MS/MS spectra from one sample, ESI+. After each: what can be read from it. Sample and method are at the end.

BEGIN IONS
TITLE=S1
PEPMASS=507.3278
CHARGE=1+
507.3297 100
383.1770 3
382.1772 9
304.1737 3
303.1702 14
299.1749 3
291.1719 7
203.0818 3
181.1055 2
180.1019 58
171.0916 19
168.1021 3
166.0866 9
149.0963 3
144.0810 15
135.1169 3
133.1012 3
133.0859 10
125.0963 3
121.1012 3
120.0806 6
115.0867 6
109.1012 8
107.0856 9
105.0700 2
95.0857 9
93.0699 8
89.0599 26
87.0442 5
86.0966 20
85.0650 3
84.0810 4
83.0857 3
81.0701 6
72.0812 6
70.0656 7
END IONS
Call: Low-mass fragments fit 171.0916 C11H11N2+, 144.0810 C10H10N+, 133.1012 C10H13+, 121.1012 C9H13+, 120.0806 C8H10N+, 115.0867 C5H11N2O+, 109.1012 C8H13+, 107.0856 C8H11+, 95.0857 C7H11+, 93.0699 C7H9+, 89.0599 C4H9O2+, 87.0442 C4H7O2+, 86.0966 C5H12N+, 84.0810 C5H10N+, 81.0701 C6H9+, 72.0812 C4H10N+, 70.0656 C4H8N+. Formula candidates: C24H47N2O9+ (92% of fragment height). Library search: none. RT 3.2 min.

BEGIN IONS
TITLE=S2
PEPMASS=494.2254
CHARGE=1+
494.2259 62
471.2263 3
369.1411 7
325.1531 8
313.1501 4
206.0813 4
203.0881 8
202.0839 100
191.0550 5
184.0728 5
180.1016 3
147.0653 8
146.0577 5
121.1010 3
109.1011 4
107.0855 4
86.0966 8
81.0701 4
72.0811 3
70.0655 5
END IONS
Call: Low-mass fragments fit 86.0966 C5H12N+, 70.0655 C4H8N+. Formula candidates: C21H36NO12+ (91% of fragment height). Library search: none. RT 3.2 min.

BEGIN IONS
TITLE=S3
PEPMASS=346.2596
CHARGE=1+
346.2592 18 C18H36NO5+ precursor
329.2113 4
293.2105 3
283.2053 3
283.1692 4
232.1546 5 C11H22NO4+
211.1320 4
202.0838 8
196.1335 3
180.1019 4 C10H14NO2+
173.1175 9 C9H17O3+
160.1334 10 C8H18NO2+
155.1068 4 C9H15O2+
142.1228 4
139.1117 4 C9H15O+
121.1012 3
109.1011 3
107.0855 3
81.0701 3
60.0449 100 C2H6NO+
END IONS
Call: Best ion formula, uncertain: C18H36NO5+. This scan alone may not settle the call. RT 3.2 min.

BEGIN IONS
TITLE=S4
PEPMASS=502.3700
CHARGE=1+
432.3182 9
431.3161 24 C27H43O4+ (H9NO3 lost)
414.3081 19
413.3051 60 C27H41O3+ (H11NO4 lost)
396.2995 17
395.2950 61
378.2873 11
377.2847 29
377.1737 7
348.1324 7
345.1451 18
333.1810 17
287.1998 7
269.1901 8 C19H25O+
210.1120 9 C11H16NO3+
209.1046 13 C11H15NO3+•
194.0811 8 C10H12NO3+
185.1325 7 C14H17+
181.1051 8
180.1020 100 C10H14NO2+
159.1172 8 C12H15+
147.1172 7 C11H15+
133.0861 13
127.1116 8 C8H15O+
125.0963 7 C8H13O+
123.1168 7 C9H15+
121.1013 11 C9H13+
119.0854 8 C9H11+
109.1013 18 C8H13+
107.0855 14 C8H11+
95.0857 13 C7H11+
89.0597 34
87.0440 7 C4H7O2+
86.0966 12
81.0700 13 C6H9+
70.0655 10
END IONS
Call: Best ion formula, uncertain: C27H52NO7+. Class: Steroids and steroid derivatives. This scan alone may not settle the call. RT 3.2 min.

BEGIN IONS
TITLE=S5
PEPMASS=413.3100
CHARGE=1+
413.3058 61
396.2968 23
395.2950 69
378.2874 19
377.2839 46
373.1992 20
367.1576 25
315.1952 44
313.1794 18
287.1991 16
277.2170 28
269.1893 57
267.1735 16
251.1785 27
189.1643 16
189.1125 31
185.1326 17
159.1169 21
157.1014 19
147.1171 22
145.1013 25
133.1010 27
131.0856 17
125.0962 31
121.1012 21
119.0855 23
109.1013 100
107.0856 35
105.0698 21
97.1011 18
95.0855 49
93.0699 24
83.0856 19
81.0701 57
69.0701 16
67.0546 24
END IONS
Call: Low-mass fragments fit 159.1169 C12H15+, 157.1014 C12H13+, 147.1171 C11H15+, 145.1013 C11H13+, 133.1010 C10H13+, 131.0856 C10H11+, 121.1012 C9H13+, 119.0855 C9H11+, 109.1013 C8H13+, 107.0856 C8H11+, 105.0698 C8H9+, 97.1011 C7H13+, 95.0855 C7H11+, 93.0699 C7H9+, 83.0856 C6H11+, 81.0701 C6H9+, 69.0701 C5H9+, 67.0546 C5H7+. No formula scored well. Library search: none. RT 3.2 min.

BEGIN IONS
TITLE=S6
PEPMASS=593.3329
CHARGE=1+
593.3337 48 C33H45N4O6+ precursor
470.2649 12 C26H36N3O5+
469.2538 15
468.2493 32 C26H34N3O5+
346.1840 10
345.1800 69 C19H25N2O4+
344.1729 100 C19H24N2O4+•
343.1656 40 C19H23N2O4+
301.1534 3
285.1594 8 C17H21N2O2+
271.1436 3
261.1848 8 C17H25O2+
215.1799 7 C16H23+
180.1020 11 C10H14NO2+
166.0865 15 C9H12NO2+
126.0913 6 C7H12NO+
124.0757 4
86.0965 3
83.0857 6 C6H11+
81.0702 5 C6H9+
55.0547 3
END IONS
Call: Ion C33H45N4O6+, likely [M+H]+ of C33H44N4O6; structure open. Class: Tetrapyrroles and derivatives. RT 3.2 min.
Candidates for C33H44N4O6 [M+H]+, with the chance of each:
CCC1=C(C)C(=O)NC1CC1=NC(=Cc2[nH]c(CC3NC(=O)C(CC)C3C)c(C)c2CCC(=O)O)C(CCC(=O)O)=C1C (in silico) (0.12)
CCC=C(C)C(Cc1[nH]c(C=C2N=C(CC3NC(=O)C(C)=C3CC)C(C)=C2CCC(=O)O)c(CCC(=O)O)c1C)NC=O (0.04)
not listed (0.84)

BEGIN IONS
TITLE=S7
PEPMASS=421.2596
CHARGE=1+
421.2653 19
404.2522 13
403.2480 43 C24H35O5+ (H2O lost)
399.1688 14
386.2392 25
385.2376 86 C24H33O4+ (2 H2O lost)
381.1597 13
368.2304 27
367.2270 100 C24H31O3+ (3 H2O lost)
350.2200 14
349.2163 54 C24H29O2+ (H8O4 lost)
340.2352 18
339.2319 79 C23H31O2+ (CH6O4 lost)
331.2051 15 C24H27O+ (H10O5 lost)
322.2237 17
321.2207 59 C23H29O+
303.2105 19 C23H27+
296.1468 22
295.1429 70
243.1385 14 C16H19O2+
241.1213 12
225.1269 14 C16H17O+
209.1327 13 C16H17+
197.1324 35 C15H17+
195.1169 25 C15H15+
159.1171 18 C12H15+
147.1173 14 C11H15+
145.1011 15 C11H13+
126.0914 11
119.0853 13 C9H11+
107.0855 18 C8H11+
99.0443 12 C5H7O2+
95.0855 14 C7H11+
93.0699 14 C7H9+
84.9599 19
81.0701 11 C6H9+
END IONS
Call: Ion C24H37O6+, likely [M+H]+ of C24H36O6; structure open. Class: Steroids and steroid derivatives. RT 3.2 min.

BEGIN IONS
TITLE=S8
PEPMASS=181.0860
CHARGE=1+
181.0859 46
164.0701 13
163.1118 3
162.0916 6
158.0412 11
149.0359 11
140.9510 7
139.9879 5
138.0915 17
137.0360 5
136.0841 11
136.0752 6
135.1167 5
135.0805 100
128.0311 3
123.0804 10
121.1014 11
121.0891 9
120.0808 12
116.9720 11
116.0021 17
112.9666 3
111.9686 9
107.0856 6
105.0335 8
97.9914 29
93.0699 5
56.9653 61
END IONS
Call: Precursor loses CH2O2 to 135.0805. Low-mass fragments fit 121.1014 C9H13+, 120.0808 C8H10N+, 107.0856 C8H11+, 93.0699 C7H9+. No formula scored well. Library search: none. RT 3.2 min.

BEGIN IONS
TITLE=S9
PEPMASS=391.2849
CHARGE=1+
374.2766 7
373.2743 22 C24H37O3+ (H2O lost)
356.2668 32
355.2634 100 C24H35O2+ (2 H2O lost)
337.2521 5 C24H33O+ (3 H2O lost)
313.2150 4
241.1950 4 C18H25+
227.1795 3
213.1637 10 C16H21+
199.1481 12 C15H19+
187.1480 3
185.1326 5 C14H17+
175.1483 3
173.1324 6 C13H17+
171.1170 4
161.1325 8 C12H17+
159.1170 18 C12H15+
157.1012 4 C12H13+
149.1328 3
149.0235 19 C8H5O3+
147.1169 7 C11H15+
145.1013 10 C11H13+
135.1169 6 C10H15+
133.1012 8 C10H13+
131.0856 6 C10H11+
121.1013 7 C9H13+
119.0855 7 C9H11+
109.1012 5 C8H13+
107.0855 10 C8H11+
105.0699 8 C8H9+
104.0707 7
95.0855 8 C7H11+
93.0699 9 C7H9+
81.0700 13 C6H9+
71.0858 3
67.0546 3
END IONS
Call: Likely cholic acid, CC(CCC(=O)O)C1CCC2C3C(O)CC4CC(O)CCC4(C)C3CC(O)C12C or a close isomer (C24H40O5, [M+H-H2O]+). RT 3.2 min.
Candidates, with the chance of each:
cholic acid, CC(CCC(=O)O)C1CCC2C3C(O)CC4CC(O)CCC4(C)C3CC(O)C12C as [M+H-H2O]+ (0.35)
CC(CCC(=O)O)C1CCC2C3CCC4CC(O)CCC4(C)C34OC4CC12C as [M+H]+ (0.04)
3beta-Hydroxy-11-oxo-5beta-cholan-24-oic Acid, CC(CCC(=O)O)C1CCC2C3CCC4CC(O)CCC4(C)C3C(=O)CC12C as [M+H]+ (0.04)
CC(CCC(=O)O)C1CCC2C3C(O)CC4CC(O)CCC4(C)C3C(O)CC12C as [M+H-H2O]+ (0.04)
3alpha,12alpha,15alpha-Trihydroxy-5beta-cholan-24-oic Acid, CC(CCC(=O)O)C1CC(O)C2C3CCC4CC(O)CCC4(C)C3CC(O)C12C as [M+H-H2O]+ (0.04)
not listed (0.49)

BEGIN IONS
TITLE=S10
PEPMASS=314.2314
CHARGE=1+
297.2209 8
297.1845 8
280.1982 12
279.1946 52 C17H27O3+ (H2O + NH3 lost)
269.1898 36
267.1740 13
262.1881 19
261.1848 89 C17H25O2+ (2 H2O + NH3 lost)
251.1808 15
243.1745 21 C17H23O+ (H9NO3 lost)
233.1898 26 C16H25O+ (CH7NO3 lost)
216.1830 16
215.1797 100 C16H23+ (CH9NO4 lost)
211.1482 7 C16H19+
209.1326 8
195.1167 7
193.1219 9
187.1117 13
179.1066 13
173.1324 8
161.0964 9 C11H13O+
159.1170 25 C12H15+
147.1168 11 C11H15+
147.0806 14 C10H11O+
145.1013 11 C11H13+
133.1012 17 C10H13+
131.0854 10 C10H11+
121.1013 13 C9H13+
119.0855 11 C9H11+
109.1012 16 C8H13+
107.0857 12 C8H11+
105.0700 9 C8H9+
95.0856 14 C7H11+
93.0700 8 C7H9+
83.0856 10 C6H11+
81.0701 21 C6H9+
END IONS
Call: Ion C17H32NO4+, likely [M+NH4]+ of C17H28O4; structure open. RT 3.3 min.

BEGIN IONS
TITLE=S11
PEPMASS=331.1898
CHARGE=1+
331.1903 100 C20H27O4+ precursor
313.1792 34 C20H25O3+ (H2O lost)
286.1877 22
285.1844 90 C19H25O2+ (CH2O2 lost)
268.1771 24
267.1743 98 C19H23O+ (CH2O2 + H2O lost)
249.1648 14 C19H21+ (CH6O4 lost)
239.1790 19 C18H23+ (C2H4O4 lost)
211.1471 12 C16H19+
211.1118 34 C15H15O+
209.1328 17 C16H17+
193.1224 12 C12H17O2+
183.1176 14 C14H15+
177.0914 13 C11H13O2+
173.0965 11 C12H13O+
163.0754 13 C10H11O2+
161.0960 13 C11H13O+
159.1173 15 C12H15+
157.1013 12 C12H13+
147.1168 26 C11H15+
147.0804 15 C10H11O+
145.1013 16 C11H13+
135.0804 12 C9H11O+
133.1012 19 C10H13+
131.0855 15 C10H11+
126.0914 25
121.1011 12 C9H13+
119.0857 15 C9H11+
109.1013 18 C8H13+
107.0856 26 C8H11+
105.0699 12 C8H9+
95.0856 30 C7H11+
93.0701 12 C7H9+
83.0857 26 C6H11+
81.0700 21 C6H9+
55.0549 15 C4H7+
END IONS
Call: Ion C20H27O4+, likely [M+H]+ of C20H26O4; structure open. RT 3.3 min.
Candidates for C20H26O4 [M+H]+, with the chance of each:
15-Hydroxy-7-oxodehydroabietic acid, CC(C)(O)c1ccc2c(c1)C(=O)CC1C(C)(C(=O)O)CCCC21C (0.17)
C=C1C(=O)C23CCC4C(C)(C(=O)O)CCCC4(C)C2=CCC1(O)C3 (0.09)
C=C(CO)c1ccc2c(c1)C(O)CC1C(C)(C(=O)O)CCCC21C (0.07)
C=C1C(=O)C23CC1CC=C2C1(C)CCCC(C)(C(=O)O)C1C(O)C3 (0.04)
not listed (0.63)

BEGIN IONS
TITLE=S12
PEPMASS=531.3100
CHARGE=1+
496.2747 41 C26H42NO6S+ (H2O + NH3 lost)
479.2640 33
478.2610 100 C26H40NO5S+ (2 H2O + NH3 lost)
460.2513 16 C26H38NO4S+ (H9NO3 lost)
353.2490 44
336.2408 15
335.2361 70
325.2521 41 C23H33O+
308.2432 11
307.2417 41
271.2054 12 C19H27O+
253.1947 35 C19H25+
209.1318 12
199.1480 14 C15H19+
185.1324 13 C14H17+
180.1020 73 C10H14NO2+
161.0963 11 C11H13O+
159.1175 11 C12H15+
145.1005 28 C11H13+
133.1012 15 C10H13+
133.0861 26
126.0913 27 C7H12NO+
126.0219 48 C2H8NO3S+
124.0428 14 C3H10NO2S+
123.0554 40 C6H7N2O+
121.1010 12 C9H13+
120.0809 14 C8H10N+
109.1012 14 C8H13+
95.0856 36 C7H11+
89.0598 66
87.0443 12 C4H7O2+
86.0965 79 C5H12N+
81.0700 13 C6H9+
72.0815 12 C4H10N+
70.0655 32 C4H8N+
55.0549 26 C4H7+
END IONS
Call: Best ion formula, uncertain: C26H47N2O7S+. RT 3.3 min.
Candidates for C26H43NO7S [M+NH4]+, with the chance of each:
7-oxo-taurodeoxycholate, CC(CCC(=O)NCCS(=O)(=O)O)C1CCC2C3C(=O)CC4CC(O)CCC4(C)C3CC(O)C12C (0.15)
CC(C=CC(=O)NCCS(=O)(=O)O)C1CCC2C3C(O)C(O)C4CC(O)CCC4(C)C3CCC12C (0.04)
not listed (0.81)

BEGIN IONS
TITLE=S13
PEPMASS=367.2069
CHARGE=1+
367.2094 100 C18H32NaO6+ precursor
349.2393 11
349.2005 14 C18H30NaO5+ (H2O lost)
333.2054 14
332.1932 10
331.2267 16
331.1900 40
315.1950 11
313.1790 23
303.1945 29 C17H28NaO3+ (CH2O2 + H2O lost)
287.2000 12 C17H28NaO2+ (CH4O4 lost)
286.1887 12
285.1847 45
269.1907 15
268.1774 18
267.1742 61
211.1484 13 C16H19+
211.1124 11 C15H15O+
209.1335 10 C16H17+
180.1020 14
171.1172 10 C13H15+
151.1119 12 C10H15O+
147.1171 14 C11H15+
147.0807 11 C10H11O+
145.1012 17 C11H13+
133.1012 13 C10H13+
131.0853 10 C10H11+
126.0913 14
109.1015 17 C8H13+
107.0856 16 C8H11+
105.0700 10 C8H9+
95.0855 16 C7H11+
93.0699 10 C7H9+
83.0857 13 C6H11+
81.0703 12 C6H9+
59.0496 25 C3H7O+
END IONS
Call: Best ion formula, uncertain: C18H32NaO6+. This scan alone may not settle the call. RT 3.3 min.

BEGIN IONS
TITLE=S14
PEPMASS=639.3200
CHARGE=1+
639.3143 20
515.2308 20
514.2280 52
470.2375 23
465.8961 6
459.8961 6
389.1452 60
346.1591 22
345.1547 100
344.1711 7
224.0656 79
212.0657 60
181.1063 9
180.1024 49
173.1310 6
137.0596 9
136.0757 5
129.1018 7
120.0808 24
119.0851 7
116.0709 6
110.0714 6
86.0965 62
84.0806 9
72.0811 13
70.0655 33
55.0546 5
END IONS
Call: Low-mass fragments fit 120.0808 C8H10N+, 119.0851 C9H11+, 116.0709 C5H10NO2+, 86.0965 C5H12N+, 84.0806 C5H10N+, 72.0811 C4H10N+, 70.0655 C4H8N+. No formula scored well. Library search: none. RT 3.3 min.

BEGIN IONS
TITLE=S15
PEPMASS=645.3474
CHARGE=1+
591.3132 29 C30H45N3O9+•
519.2556 12 C28H39O9+
503.2543 30 C30H35N2O5+
502.2536 60 C26H36N3O7+
484.2449 43
467.2327 8
466.2332 73 C26H32N3O5+
417.2021 22 C22H29N2O6+
395.1797 18
393.1660 13 C19H25N2O7+
378.1746 25
377.1710 92 C19H25N2O6+
359.1620 47 C19H23N2O5+
347.1594 10 C18H23N2O5+
303.1706 29 C17H23N2O3+
301.1540 13 C17H21N2O3+
299.1379 24 C17H19N2O3+
292.1175 31 C15H18NO5+
287.1373 21
211.1445 27 C11H19N2O2+
206.0818 8 C11H12NO3+
183.1492 38 C10H19N2O+
182.0816 9 C9H12NO3+
181.1050 9
180.1018 69 C10H14NO2+
166.0862 24 C9H12NO2+
164.0708 10 C9H10NO2+
136.0753 11 C8H10NO+
126.0914 50 C7H12NO+
120.0805 31 C8H10N+
89.0598 9
86.0964 39 C5H12N+
83.0857 26 C6H11+
72.0811 22 C4H10N+
70.0655 100 C4H8N+
55.0548 10 C4H7+
END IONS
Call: Best ion formula, uncertain: C33H49N4O9+. Another ion of the same compound would help confirm this. RT 3.3 min.

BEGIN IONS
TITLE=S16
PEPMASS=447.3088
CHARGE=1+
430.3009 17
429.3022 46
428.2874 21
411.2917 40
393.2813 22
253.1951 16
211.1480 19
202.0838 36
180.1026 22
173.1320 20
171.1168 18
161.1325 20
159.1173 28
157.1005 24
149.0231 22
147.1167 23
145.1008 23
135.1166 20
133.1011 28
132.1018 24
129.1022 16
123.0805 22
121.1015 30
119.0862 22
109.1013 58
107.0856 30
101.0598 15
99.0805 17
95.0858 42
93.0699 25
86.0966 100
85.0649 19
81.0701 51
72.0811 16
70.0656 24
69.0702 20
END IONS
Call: Low-mass fragments fit 171.1168 C13H15+, 161.1325 C12H17+, 159.1173 C12H15+, 147.1167 C11H15+, 145.1008 C11H13+, 135.1166 C10H15+, 133.1011 C10H13+, 121.1015 C9H13+, 119.0862 C9H11+, 109.1013 C8H13+, 107.0856 C8H11+, 95.0858 C7H11+, 93.0699 C7H9+, 86.0966 C5H12N+, 81.0701 C6H9+, 72.0811 C4H10N+, 70.0656 C4H8N+, 69.0702 C5H9+. No formula scored well. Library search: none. RT 3.3 min.

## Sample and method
Source: Rattus norvegicus
Acquired on: Q Exactive
Material: feces
Data set: ONR RatStudy
